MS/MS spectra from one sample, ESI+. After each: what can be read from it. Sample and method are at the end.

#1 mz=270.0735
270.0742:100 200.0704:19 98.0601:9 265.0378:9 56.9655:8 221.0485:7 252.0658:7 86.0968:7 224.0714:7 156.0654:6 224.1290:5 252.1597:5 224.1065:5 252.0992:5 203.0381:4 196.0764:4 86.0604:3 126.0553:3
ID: Tentative composition C13H13NNaO4+. This ion alone may not settle the call. tR 183 s.

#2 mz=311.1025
311.1026:100[C17H15N2O4+ precursor] 283.1075:56[C16H15N2O3+] 293.0916:38 265.0969:33[C16H13N2O2+] 251.0812:21[C15H11N2O2+] 213.0657:11[C12H9N2O2+] 293.1645:10 237.1027:10[C15H13N2O+] 235.0863:7[C15H11N2O+] 222.0790:6[C14H10N2O+•] 219.0919:5[C15H11N2+] 247.0858:4 221.0713:4[C14H9N2O+] 223.0864:4[C14H11N2O+] 206.0838:3 209.0706:3[C13H9N2O+] 239.0819:3[C14H11N2O2+] 194.1175:3
ID: Likely formula C17H14N2O4 ([M+H]+, ion C17H15N2O4+). Confidence 0.85. tR 183 s.

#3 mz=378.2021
233.1283:100[C13H17N2O2+] 165.0658:34[C8H9N2O2+] 69.0705:24[C5H9+] 205.1334:16[C12H17N2O+] 148.0390:14[C8H6NO2+] 149.0708:13[C8H9N2O+] 177.0656:7[C9H9N2O2+] 74.0967:6[C4H12N+] 86.0969:4 224.2492:3 98.0969:3 70.0656:3 261.1233:2 120.0809:2
ID: Likely formula C19H27N3O5 ([M+H]+, ion C19H28N3O5+). Likely class: Carboxylic acids and derivatives. Confidence 0.81. tR 175 s.

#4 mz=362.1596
316.1542:100[C18H22NO4+] 103.0392:27[C4H7O3+] 81.0341:22[C5H5O+] 214.1219:20 256.1326:14 95.0496:13[C6H7O+] 107.0494:13[C7H7O+] 226.1224:9[C15H16NO+] 57.0341:9[C3H5O+] 73.0288:6[C3H5O2+] 85.0289:5[C4H5O2+] 120.0808:5[C8H10N+] 344.1109:5 224.2483:5 298.1432:5 86.0968:5[C5H12N+] 224.2230:4 262.0708:4
ID: Likely formula C19H23NO6 ([M+H]+, ion C19H24NO6+). Confidence 0.88. tR 182 s.

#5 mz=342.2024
86.0969:100[C5H12N+] 183.1129:49[C9H15N2O2+] 132.1019:37[C6H14NO2+] 98.0240:9[C4H4NO2+] 115.0503:7[C4H7N2O2+] 211.1084:6[C10H15N2O3+] 220.0401:5 69.0703:5[C5H9+] 238.0865:4 169.0968:3 269.1019:3 127.0501:3 141.1024:3 74.0969:2 324.1232:2 121.0641:2 282.1130:2
ID: Likely formula C16H27N3O5 ([M+H]+, ion C16H28N3O5+). Confidence 0.78. tR 171 s.
Possible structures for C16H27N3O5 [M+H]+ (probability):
9% CC(C)CC(NC(=O)C(NC(=O)C1CCC(=O)N1)C(C)C)C(=O)O (in silico)
4% CCC(C)C(NC(=O)C(NC(=O)C1CCC(=O)N1)C(C)C)C(=O)O (in silico)
87% other

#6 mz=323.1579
323.1573:100[C14H24N2NaO5+ precursor] 224.0892:64[C9H15NNaO4+] 192.0647:16 249.1227:16 210.0733:15[C8H13NNaO4+] 132.0809:15[C9H10N+] 305.1497:12 220.1123:11 239.1024:10[C11H15N2O4+] 164.0703:9[C9H10NO2+] 300.0620:8 277.1560:6 69.0704:5[C5H9+] 91.0547:5[C7H7+] 211.1071:5 178.0852:5[C8H13NNaO2+] 286.2027:4 156.0654:4[C7H10NO3+]
ID: Tentative composition C14H24N2NaO5+. Likely class: Carboxylic acids and derivatives. Confidence 0.56. tR 181 s.

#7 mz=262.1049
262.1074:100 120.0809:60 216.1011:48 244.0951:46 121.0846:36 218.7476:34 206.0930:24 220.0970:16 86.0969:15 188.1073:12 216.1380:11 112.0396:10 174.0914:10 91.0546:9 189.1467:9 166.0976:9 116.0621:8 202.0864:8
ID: Neutral losses: H2O to 244.0951, CH2O2 to 216.1011. Fragments with one fitting formula: 166.0976 C8H12N3O+, 120.0809 C8H10N+, 112.0396 C5H6NO2+, 91.0546 C7H7+, 86.0969 C5H12N+. Commonly read as 120.0809 (phenylalanine immonium), 91.0546 (benzyl or tropylium), 86.0969 (leucine or isoleucine immonium), though other structures fit. No confident formula. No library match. tR 185 s.

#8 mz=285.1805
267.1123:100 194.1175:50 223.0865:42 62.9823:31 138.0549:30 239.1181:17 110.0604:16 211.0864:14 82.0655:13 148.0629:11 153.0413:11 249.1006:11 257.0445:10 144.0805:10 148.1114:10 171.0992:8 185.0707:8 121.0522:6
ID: Neutral losses: C3H9NO2 to 194.1175. Fragments with one fitting formula: 138.0549 C7H8NO2+, 110.0604 C6H8NO+, 82.0655 C5H8N+. No confident formula. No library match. tR 187 s.

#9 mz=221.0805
221.0807:100[C12H13O4+ precursor] 191.0701:42[C11H11O3+] 91.0580:19 73.0473:7 109.0286:6[C6H5O2+] 203.0699:5[C12H11O3+] 119.0855:3[C9H11+] 105.0701:3[C8H9+] 81.0702:2[C6H9+] 175.0751:2[C11H11O2+] 107.0493:2[C7H7O+] 123.0805:2[C8H11O+] 147.0803:2[C10H11O+] 133.1013:2[C10H13+] 147.1173:2 175.1109:2 79.0547:2[C6H7+] 193.1043:2
ID: Tentative composition C12H13O4+. Confidence 0.63. tR 177 s.

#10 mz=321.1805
74.0970:100[C4H12N+] 248.0916:32[C13H14NO4+] 57.0706:11[C4H9+] 206.0811:4[C11H12NO3+]
ID: Likely formula C17H24N2O4 ([M+H]+, ion C17H25N2O4+). Confidence 0.84. tR 185 s.

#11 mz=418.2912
74.0970:100[C4H12N+] 319.1257:45 86.0972:34[C5H12N+] 200.1281:29[C10H18NO3+] 72.0813:27[C4H10N+] 186.1118:18 224.1806:16 214.1069:13 57.0704:12[C4H9+] 206.0415:10[C5H8N3O6+] 225.1012:8 228.1223:7 115.0394:6[C5H7O3+] 277.3050:5 276.9768:5 117.9354:5 154.0766:4 54.0405:4
ID: Likely formula C20H36N2O6 ([M+NH4]+, ion C20H40N3O6+). Confidence 0.73. tR 173 s.

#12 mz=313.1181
239.1175:100 132.0808:92[C9H10N+] 267.1128:71[C16H15N2O2+] 148.0392:64[C8H6NO2+] 91.0545:31[C7H7+] 120.0445:29[C7H6NO+] 313.1174:25[C17H17N2O4+ precursor] 211.1222:20 105.0699:15[C8H9+] 108.0445:13[C6H6NO+] 148.0627:10 194.0956:10 295.1064:9 271.1070:9 86.0969:7 80.0499:6[C5H6N+] 69.0706:6[C5H9+] 119.0604:5[C7H7N2+]
ID: Likely formula C17H16N2O4 ([M+H]+, ion C17H17N2O4+). Confidence 0.87. tR 169 s.

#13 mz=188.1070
121.0649:100[C8H9O+] 167.0554:59 146.0598:17[C9H8NO+] 188.1069:16[C12H14NO+ precursor] 149.0451:12 118.0654:6[C8H8N+] 93.0700:4[C7H9+] 68.0499:4 144.0806:4 160.0755:3 170.0603:3
ID: Tentatively 4-(2-pyrrol-1-ylethyl)phenol, Oc1ccc(CCn2cccc2)cc1 (C12H13NO, [M+H]+). Confidence 0.55. tR 174 s.
Possible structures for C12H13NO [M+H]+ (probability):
55% 4-(2-pyrrol-1-ylethyl)phenol, Oc1ccc(CCn2cccc2)cc1
45% other

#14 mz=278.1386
278.1379:100[C15H20NO4+ precursor] 260.1275:60 232.1331:33[C14H18NO2+] 136.0756:33[C8H10NO+] 232.0963:22 204.1021:21[C12H14NO2+] 214.1227:19[C14H16NO+] 206.1176:14[C12H16NO2+] 69.0339:11[C4H5O+] 208.1330:11[C12H18NO2+] 190.0858:11[C11H12NO2+] 260.0923:10 174.0909:9[C11H12NO+] 147.0435:8[C9H7O2+] 190.1229:7[C12H16NO+] 242.1176:7[C15H16NO2+] 204.1377:7 216.1016:7[C13H14NO2+]
ID: Likely formula C15H19NO4 ([M+H]+, ion C15H20NO4+). Confidence 0.84. tR 173 s.

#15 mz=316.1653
298.1546:100 175.0867:94[C10H11N2O+] 86.0969:87[C5H12N+] 171.1126:58[C8H15N2O2+] 157.0762:56[C10H9N2+] 270.1603:55[C16H20N3O+] 243.1499:42[C15H19N2O+] 158.0600:39[C10H8NO+] 130.0652:34[C9H8N+] 155.1179:28[C8H15N2O+] 146.0599:26[C9H8NO+] 183.1129:25[C9H15N2O2+] 121.0651:24[C8H9O+] 288.1697:23 69.0705:23[C5H9+] 219.0945:20 134.0602:18[C8H8NO+] 74.0968:14[C4H12N+]
ID: Tentatively CC(C)CC1NC(=O)C2CC3(O)c4ccccc4NC3N2C1=O or a related isomer (C17H21N3O3, [M+H]+). Likely class: Indoles and derivatives. Confidence 0.57. tR 176 s.
Possible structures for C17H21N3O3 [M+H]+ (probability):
57% CC(C)CC1NC(=O)C2CC3(O)c4ccccc4NC3N2C1=O
8% CCC(C)C1NC(=O)C2CC3(O)c4ccccc4NC3N2C1=O (in silico)
35% other

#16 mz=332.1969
82.0657:100[C5H8N+] 195.1491:96[C11H19N2O+] 304.2014:94 146.0965:88[C10H12N+] 96.0812:69[C6H10N+] 223.1442:67[C12H19N2O2+] 314.1857:56 134.0968:31[C9H12N+] 86.0969:23[C5H12N+] 229.0971:23[C13H13N2O2+] 195.1149:23 188.0710:22[C11H10NO2+] 202.0863:22[C12H12NO2+] 174.0912:20[C11H12NO+] 259.1811:20[C16H23N2O+] 84.0814:15[C5H10N+] 206.0813:15[C11H12NO3+] 163.1228:14[C10H15N2+]
ID: Likely formula C18H25N3O3 ([M+H]+, ion C18H26N3O3+). Confidence 0.85. tR 171 s.

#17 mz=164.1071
164.1069:100[C10H14NO+ precursor] 57.0342:40[C3H5O+] 136.0756:17[C8H10NO+] 108.0812:16[C7H10N+] 140.9822:9 146.0602:8 146.0963:6[C10H12N+] 136.1118:6[C9H14N+] 80.0499:6[C5H6N+] 120.0810:5[C8H10N+] 105.0701:4[C8H9+] 91.0543:4[C7H7+] 94.0653:3[C6H8N+] 118.0649:3[C8H8N+] 117.9661:3 122.0600:3[C7H8NO+] 116.9655:3 139.9820:3
ID: Likely formula C10H13NO ([M+H]+, ion C10H14NO+). Confidence 0.84. tR 172 s.
Possible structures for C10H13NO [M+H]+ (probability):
41% 5-propionyl-2,3-dihydro-1H-pyrrolizine, CCC(=O)c1ccc2n1CCC2
59% other

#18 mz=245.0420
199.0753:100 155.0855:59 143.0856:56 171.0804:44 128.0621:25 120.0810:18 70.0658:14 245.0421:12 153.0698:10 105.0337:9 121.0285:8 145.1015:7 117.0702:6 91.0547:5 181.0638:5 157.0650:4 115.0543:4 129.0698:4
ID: Fragments with one fitting formula: 117.0702 C9H9+. No confident formula. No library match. tR 178 s.

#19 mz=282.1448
163.0501:100[C8H7N2O2+] 219.1127:81[C12H15N2O2+] 181.0605:17[C8H9N2O3+] 177.0659:13[C9H9N2O2+] 151.0503:8[C7H7N2O2+] 264.0847:7 267.9988:6 218.0801:4 152.0346:4 91.0574:3 236.0914:3 222.1125:2 86.0968:2 265.1169:2
ID: Likely formula C13H19N3O4 ([M+H]+, ion C13H20N3O4+). Likely class: Carboxylic acids and derivatives. Confidence 0.76. tR 178 s.

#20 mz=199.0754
128.0622:100[C10H8+•] 155.0855:84[C12H11+] 143.0856:83[C11H11+] 74.0970:56 171.0805:31[C12H11O+] 199.0753:31[C13H11O2+ precursor] 154.1591:25 153.0699:22[C12H9+] 100.0761:15 115.0543:15[C9H7+] 105.0337:13[C7H5O+] 97.0288:10[C5H5O2+] 121.0285:9[C7H5O2+] 86.0971:9 129.0697:8[C10H9+] 155.0603:8 141.0700:7[C11H9+] 181.0634:7
ID: Tentative composition C13H11O2+. Confidence 0.89. tR 178 s.

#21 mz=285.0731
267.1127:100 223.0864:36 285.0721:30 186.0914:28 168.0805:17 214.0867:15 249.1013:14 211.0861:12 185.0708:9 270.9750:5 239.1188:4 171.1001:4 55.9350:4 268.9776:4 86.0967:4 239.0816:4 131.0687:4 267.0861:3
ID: Ion formula C14H14NaO5+; adduct and structure open. This ion alone may not settle the call. Some main peaks are unassigned, so the spectrum may be mixed. tR 180 s.

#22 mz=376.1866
148.0393:100[C8H6NO2+] 122.0602:82[C7H8NO+] 120.0446:49[C7H6NO+] 70.0657:48[C4H8N+] 150.0549:37[C8H8NO2+] 241.1544:22[C12H21N2O3+] 74.0970:19[C4H12N+] 376.1847:12[C19H26N3O5+ precursor] 358.1295:8 217.0966:6 233.1278:6 239.1384:6 189.1015:6 166.0496:5[C8H8NO3+] 94.0655:5[C6H8N+] 205.1329:5 86.0969:3 245.0915:3
ID: Likely formula C19H25N3O5 ([M+H]+, ion C19H26N3O5+). Confidence 0.74. tR 178 s.

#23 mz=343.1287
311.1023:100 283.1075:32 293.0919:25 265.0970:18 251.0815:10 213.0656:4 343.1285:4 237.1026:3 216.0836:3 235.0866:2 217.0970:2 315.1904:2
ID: Likely formula C18H18N2O5 ([M+H]+, ion C18H19N2O5+). tR 182 s.

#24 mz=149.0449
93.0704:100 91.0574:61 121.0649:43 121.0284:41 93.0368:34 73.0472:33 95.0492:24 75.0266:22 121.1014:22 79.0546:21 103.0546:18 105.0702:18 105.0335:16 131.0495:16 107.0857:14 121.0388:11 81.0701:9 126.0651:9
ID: Fragments with one fitting formula: 95.0492 C6H7O+, 79.0546 C6H7+. No confident formula. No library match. tR 168 s.

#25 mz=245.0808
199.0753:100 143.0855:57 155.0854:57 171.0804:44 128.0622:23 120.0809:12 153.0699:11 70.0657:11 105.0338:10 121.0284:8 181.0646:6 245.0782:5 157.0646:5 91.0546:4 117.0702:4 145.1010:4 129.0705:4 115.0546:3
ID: Neutral losses: CH2O2 to 199.0753, C2H2O3 to 171.0804. Fragments with one fitting formula: 155.0854 C12H11+, 143.0855 C11H11+, 121.0284 C7H5O2+, 70.0657 C4H8N+. No confident formula. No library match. tR 179 s.

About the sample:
Listed for the study as a whole: Botrytis cinerea, Bacillus subtilis
Instrument: Q Exactive HF
Method: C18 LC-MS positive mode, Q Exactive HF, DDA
Title: Botrytis-Bacillus - Interaction
Accession: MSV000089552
